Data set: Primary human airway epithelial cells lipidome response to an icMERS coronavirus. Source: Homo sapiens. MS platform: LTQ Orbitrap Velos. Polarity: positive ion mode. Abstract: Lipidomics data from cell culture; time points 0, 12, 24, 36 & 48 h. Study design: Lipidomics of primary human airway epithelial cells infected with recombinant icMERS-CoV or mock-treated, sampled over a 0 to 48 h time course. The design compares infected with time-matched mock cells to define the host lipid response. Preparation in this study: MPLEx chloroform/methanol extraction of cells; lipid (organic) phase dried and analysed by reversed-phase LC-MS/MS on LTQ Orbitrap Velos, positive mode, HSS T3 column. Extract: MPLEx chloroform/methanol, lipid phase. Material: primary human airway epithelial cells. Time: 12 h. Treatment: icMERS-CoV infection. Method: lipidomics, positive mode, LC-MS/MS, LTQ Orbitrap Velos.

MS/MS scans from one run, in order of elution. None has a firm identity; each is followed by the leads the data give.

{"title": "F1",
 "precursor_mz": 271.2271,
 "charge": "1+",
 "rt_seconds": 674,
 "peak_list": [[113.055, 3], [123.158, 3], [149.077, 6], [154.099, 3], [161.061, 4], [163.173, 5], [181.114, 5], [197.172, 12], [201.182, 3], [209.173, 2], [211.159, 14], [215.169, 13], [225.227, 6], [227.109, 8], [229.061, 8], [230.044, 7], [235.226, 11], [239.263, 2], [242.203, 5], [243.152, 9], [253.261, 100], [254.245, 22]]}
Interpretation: Tentative composition C16H31O3+. Another ion of the same compound would help confirm this. Some main peaks are unassigned, so the spectrum may be mixed.

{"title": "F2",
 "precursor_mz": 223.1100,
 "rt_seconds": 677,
 "peak_list": [[91.054, 3, "C7H7+"], [105.034, 27, "C7H5O+"], [107.049, 1], [117.070, 5, "C9H9+"], [129.070, 2, "C10H9+ (C6H6O lost)"], [131.049, 1], [145.065, 33, "C10H9O+ (C6H6 lost)"], [181.101, 1], [194.105, 1], [194.126, 1], [195.118, 1], [205.101, 17, "C16H13+ (H2O lost)"], [223.112, 100, "precursor"]]}
Interpretation: Ion C16H15O+, likely [M+H]+ of C16H14O; structure open. (p = 0.86).
Chance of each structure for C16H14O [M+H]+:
Dypnone, CC(=CC(=O)c1ccccc1)c1ccccc1 7%
3-(4-methylphenyl)-1-phenylprop-2-en-1-one, Cc1ccc(C=CC(=O)c2ccccc2)cc1 7%
3-cyclohepta-1,3,6-trien-1-yl-1-phenylprop-2-en-1-one, O=C(C=CC1=CC=CCC=C1)c1ccccc1 7%
3-cyclohepta-1,4,6-trien-1-yl-1-phenylprop-2-en-1-one, O=C(C=CC1=CCC=CC=C1)c1ccccc1 3%
something else 76%

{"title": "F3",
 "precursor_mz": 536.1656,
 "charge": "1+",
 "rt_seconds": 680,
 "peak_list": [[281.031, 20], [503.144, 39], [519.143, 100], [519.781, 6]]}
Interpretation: Likely siloxane background ion. A better scan would help confirm this. (p = 0.93)

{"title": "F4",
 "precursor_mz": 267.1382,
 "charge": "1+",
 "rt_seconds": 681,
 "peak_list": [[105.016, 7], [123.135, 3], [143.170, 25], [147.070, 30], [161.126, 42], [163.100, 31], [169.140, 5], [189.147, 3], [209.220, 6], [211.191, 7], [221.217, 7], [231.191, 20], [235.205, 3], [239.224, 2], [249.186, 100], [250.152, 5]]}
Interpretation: Composition C18H19O2+; not identified further. A better scan would help confirm this. Some main peaks are unassigned, so the spectrum may be mixed.

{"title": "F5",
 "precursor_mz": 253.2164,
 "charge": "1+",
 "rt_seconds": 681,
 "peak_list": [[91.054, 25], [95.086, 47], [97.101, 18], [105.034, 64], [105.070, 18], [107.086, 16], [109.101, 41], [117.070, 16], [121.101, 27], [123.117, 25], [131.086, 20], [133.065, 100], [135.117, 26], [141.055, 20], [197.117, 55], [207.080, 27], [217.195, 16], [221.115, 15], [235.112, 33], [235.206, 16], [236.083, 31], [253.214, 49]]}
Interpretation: Composition C16H29O2+; not identified further.

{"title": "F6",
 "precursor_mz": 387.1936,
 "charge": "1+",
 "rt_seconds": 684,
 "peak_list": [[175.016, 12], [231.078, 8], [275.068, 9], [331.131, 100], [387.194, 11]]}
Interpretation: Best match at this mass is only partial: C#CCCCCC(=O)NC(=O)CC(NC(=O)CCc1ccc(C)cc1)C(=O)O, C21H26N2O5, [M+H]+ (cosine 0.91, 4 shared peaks). Ranked ion formulas (unconfirmed): C19H32O6P+ 0.49. Losses from the precursor: C4H8 to 331.131.

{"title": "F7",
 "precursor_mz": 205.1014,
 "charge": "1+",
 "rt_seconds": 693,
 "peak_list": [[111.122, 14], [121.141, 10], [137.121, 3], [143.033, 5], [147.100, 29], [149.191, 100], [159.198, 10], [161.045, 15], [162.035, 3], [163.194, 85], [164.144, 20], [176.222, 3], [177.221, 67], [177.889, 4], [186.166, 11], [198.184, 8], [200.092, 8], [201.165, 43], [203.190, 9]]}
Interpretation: Tentative composition C16H13+. Another ion of the same compound would help confirm this. Some main peaks are unassigned, so the spectrum may be mixed.

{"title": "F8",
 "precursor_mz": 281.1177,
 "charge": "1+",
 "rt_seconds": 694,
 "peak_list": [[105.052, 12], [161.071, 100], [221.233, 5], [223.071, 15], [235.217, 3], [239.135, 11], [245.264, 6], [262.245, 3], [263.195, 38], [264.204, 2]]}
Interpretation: Composition C18H17O3+; not identified further. A better scan would help confirm this. Some main peaks are unassigned, so the spectrum may be mixed.
